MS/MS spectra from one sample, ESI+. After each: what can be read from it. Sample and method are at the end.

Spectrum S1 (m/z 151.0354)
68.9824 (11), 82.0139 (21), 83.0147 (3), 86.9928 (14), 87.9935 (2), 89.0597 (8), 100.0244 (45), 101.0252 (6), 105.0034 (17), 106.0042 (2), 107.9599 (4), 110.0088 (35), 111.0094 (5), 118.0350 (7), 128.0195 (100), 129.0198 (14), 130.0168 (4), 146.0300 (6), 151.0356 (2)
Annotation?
Reads as magnesium adduct ion (MgC5H7N2O2+). Elutes at 76 s.

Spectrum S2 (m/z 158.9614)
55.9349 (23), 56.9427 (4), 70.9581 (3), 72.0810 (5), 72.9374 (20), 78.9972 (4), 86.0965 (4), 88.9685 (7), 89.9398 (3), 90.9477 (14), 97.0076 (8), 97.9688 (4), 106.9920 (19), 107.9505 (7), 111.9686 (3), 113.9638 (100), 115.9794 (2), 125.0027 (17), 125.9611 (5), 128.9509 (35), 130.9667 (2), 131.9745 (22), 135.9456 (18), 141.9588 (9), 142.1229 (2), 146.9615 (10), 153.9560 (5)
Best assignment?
Likely inorganic or metal-containing ion. Elutes at 78 s.

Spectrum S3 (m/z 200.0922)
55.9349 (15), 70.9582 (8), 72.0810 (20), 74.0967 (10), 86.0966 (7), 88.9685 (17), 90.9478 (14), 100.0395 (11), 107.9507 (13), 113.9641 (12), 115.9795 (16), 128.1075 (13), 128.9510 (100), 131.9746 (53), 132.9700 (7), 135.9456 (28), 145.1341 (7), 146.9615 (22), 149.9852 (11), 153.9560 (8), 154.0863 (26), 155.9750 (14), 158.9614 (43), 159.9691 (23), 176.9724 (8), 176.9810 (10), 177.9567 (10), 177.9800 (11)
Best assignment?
Best ion formula, uncertain: C9H14NO4+. This scan alone may not settle the call. Some main peaks are unassigned, so the spectrum may be mixed. Elutes at 80 s.

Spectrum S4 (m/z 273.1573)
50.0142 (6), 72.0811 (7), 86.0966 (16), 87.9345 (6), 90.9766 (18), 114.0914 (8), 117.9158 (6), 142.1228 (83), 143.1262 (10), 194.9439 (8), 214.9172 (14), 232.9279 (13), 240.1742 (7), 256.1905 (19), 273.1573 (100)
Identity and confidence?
C14H22N2NaO2+; most likely C14H22N2O2 as [M+Na]+. No structure assigned. This ion alone may not settle the call. Elutes at 82 s.
Peak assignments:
72.0811: C4H10N+
86.0966: C5H12N+
114.0914: C6H12NO+
142.1228: C8H16NO+
273.1573: precursor

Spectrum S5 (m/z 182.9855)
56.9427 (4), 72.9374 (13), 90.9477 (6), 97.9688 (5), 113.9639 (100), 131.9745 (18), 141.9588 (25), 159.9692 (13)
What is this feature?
Likely inorganic or metal-containing ion. Elutes at 84 s.

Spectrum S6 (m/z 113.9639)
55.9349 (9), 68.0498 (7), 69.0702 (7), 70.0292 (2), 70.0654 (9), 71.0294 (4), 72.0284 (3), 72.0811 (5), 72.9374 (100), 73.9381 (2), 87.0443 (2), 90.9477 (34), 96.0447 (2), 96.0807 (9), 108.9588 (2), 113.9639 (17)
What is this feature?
Reads as iron adduct ion (FeC2H4NO+). Elutes at 84 s.

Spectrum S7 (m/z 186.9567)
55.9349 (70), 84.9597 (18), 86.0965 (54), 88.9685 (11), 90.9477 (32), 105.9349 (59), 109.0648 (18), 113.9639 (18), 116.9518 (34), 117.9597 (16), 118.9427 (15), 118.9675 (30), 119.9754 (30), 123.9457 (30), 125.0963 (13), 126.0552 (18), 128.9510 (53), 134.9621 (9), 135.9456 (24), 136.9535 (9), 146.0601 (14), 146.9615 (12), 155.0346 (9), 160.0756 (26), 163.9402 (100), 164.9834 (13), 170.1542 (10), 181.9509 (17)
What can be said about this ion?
Likely inorganic or metal-containing ion. Elutes at 85 s.

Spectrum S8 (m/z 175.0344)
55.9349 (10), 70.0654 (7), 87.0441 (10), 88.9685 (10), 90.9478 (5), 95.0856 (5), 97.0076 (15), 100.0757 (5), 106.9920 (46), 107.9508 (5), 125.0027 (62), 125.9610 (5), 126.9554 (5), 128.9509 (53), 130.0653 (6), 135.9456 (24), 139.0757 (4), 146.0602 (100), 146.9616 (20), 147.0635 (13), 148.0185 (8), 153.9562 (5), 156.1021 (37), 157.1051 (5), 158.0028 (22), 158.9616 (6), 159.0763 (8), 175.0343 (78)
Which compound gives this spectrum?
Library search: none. No confident formula. Elutes at 85 s.

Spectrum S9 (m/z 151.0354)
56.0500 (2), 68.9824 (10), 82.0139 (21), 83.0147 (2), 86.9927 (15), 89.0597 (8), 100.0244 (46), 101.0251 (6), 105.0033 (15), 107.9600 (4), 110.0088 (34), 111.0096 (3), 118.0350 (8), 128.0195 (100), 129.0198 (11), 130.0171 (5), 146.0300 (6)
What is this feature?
Reads as magnesium adduct ion (MgC5H7N2O2+). Elutes at 86 s.

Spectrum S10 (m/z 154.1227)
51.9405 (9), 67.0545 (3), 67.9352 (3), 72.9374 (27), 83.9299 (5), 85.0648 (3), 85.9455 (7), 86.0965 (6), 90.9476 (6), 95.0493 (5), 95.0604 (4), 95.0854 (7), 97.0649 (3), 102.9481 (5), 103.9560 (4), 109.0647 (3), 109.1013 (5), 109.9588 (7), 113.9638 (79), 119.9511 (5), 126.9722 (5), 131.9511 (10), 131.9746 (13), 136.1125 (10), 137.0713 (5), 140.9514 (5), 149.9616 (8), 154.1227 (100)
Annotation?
Likely inorganic or metal-containing ion. Elutes at 87 s.

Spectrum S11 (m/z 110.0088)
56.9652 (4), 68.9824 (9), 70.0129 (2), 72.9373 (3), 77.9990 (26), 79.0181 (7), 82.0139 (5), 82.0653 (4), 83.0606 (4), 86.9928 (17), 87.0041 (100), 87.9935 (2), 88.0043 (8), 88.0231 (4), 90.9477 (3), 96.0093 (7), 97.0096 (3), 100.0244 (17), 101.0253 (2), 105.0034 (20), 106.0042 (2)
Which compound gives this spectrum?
Reads as magnesium adduct ion (MgC3H4NO2+). Elutes at 88 s.

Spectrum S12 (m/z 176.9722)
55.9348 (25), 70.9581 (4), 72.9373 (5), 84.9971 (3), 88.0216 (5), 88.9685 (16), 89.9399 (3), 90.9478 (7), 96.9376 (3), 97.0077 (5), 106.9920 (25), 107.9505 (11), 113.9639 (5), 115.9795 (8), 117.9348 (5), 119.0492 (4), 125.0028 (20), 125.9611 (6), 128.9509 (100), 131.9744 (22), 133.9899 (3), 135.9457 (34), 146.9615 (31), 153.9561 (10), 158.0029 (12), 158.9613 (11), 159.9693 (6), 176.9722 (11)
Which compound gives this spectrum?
Likely inorganic or metal-containing ion. Elutes at 91 s.

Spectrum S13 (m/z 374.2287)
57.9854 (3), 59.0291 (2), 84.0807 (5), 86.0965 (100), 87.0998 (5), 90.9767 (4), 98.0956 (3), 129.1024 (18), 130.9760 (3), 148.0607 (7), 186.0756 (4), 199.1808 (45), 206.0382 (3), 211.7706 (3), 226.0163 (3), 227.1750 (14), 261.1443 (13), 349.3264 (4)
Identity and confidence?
Tentatively Ile-Ile-Glu, CCC(C)C(N)C(=O)NC(C(=O)NC(CCC(=O)O)C(=O)O)C(C)CC or a related isomer (C17H31N3O6, [M+H]+). Elutes at 93 s.
Peak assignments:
84.0807: C5H10N+
86.0965: C5H12N+
129.1024: C6H13N2O+
148.0607: C5H10NO4+
199.1808: C11H23N2O+
227.1750: C12H23N2O2+
261.1443: C11H21N2O5+
Possible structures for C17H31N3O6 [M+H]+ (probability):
16% Ile-Ile-Glu, CCC(C)C(N)C(=O)NC(C(=O)NC(CCC(=O)O)C(=O)O)C(C)CC
10% Leu-Leu-Glu, CC(C)CC(N)C(=O)NC(CC(C)C)C(=O)NC(CCC(=O)O)C(=O)O
7% Ile-Leu-Glu, CCC(C)C(N)C(=O)NC(CC(C)C)C(=O)NC(CCC(=O)O)C(=O)O
5% Leu-Ile-Glu, CCC(C)C(NC(=O)C(N)CC(C)C)C(=O)NC(CCC(=O)O)C(=O)O
62% not listed

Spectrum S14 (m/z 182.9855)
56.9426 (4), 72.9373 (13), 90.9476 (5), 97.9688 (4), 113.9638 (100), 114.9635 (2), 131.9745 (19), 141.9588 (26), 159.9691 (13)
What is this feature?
Likely inorganic or metal-containing ion. Elutes at 94 s.

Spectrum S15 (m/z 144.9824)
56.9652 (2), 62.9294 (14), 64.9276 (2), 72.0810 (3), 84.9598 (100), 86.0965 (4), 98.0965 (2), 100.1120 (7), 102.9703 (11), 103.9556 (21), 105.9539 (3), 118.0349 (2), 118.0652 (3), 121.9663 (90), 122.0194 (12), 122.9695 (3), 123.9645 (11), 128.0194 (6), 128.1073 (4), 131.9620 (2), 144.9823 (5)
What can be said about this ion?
Likely inorganic or metal-containing ion. Elutes at 96 s.

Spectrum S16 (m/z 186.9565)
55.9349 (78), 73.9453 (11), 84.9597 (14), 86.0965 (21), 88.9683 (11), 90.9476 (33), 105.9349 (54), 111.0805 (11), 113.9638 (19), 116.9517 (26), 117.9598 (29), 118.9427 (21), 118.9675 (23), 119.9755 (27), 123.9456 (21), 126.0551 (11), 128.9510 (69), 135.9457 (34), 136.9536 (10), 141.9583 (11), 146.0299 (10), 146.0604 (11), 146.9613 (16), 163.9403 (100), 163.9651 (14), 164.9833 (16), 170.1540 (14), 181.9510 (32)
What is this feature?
Likely inorganic or metal-containing ion. Elutes at 96 s.

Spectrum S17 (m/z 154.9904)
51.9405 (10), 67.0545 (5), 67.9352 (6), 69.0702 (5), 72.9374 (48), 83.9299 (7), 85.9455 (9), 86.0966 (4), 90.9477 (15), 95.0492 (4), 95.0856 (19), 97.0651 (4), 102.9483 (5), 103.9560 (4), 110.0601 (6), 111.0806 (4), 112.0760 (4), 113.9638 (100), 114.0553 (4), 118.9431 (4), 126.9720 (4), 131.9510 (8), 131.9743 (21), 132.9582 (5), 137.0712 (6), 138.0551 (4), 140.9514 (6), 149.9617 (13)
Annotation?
Likely inorganic or metal-containing ion. Elutes at 97 s.

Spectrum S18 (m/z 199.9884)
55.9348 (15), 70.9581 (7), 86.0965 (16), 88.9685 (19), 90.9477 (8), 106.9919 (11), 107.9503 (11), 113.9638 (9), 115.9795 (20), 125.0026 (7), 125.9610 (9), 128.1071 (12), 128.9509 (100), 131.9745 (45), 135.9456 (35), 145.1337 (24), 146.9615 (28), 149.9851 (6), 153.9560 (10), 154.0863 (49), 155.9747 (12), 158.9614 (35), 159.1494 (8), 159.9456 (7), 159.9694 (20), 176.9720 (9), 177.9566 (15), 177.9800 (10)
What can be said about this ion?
Likely inorganic or metal-containing ion. Elutes at 97 s.

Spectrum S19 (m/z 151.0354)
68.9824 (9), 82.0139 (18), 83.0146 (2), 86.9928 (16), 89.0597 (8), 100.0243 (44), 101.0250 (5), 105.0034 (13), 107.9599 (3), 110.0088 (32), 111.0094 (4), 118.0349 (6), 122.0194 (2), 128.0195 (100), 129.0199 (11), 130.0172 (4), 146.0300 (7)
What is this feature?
Reads as magnesium adduct ion (MgC5H7N2O2+). Elutes at 97 s.

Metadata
Organism: Homo sapiens
MS platform: Q Exactive
Preparation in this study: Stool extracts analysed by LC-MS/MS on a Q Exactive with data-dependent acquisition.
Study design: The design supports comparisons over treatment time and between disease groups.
Sample metadata: time: week 2; material: feces; clinical group: Crohn's disease
Project: Untargeted Metabolomics Samples UCSD
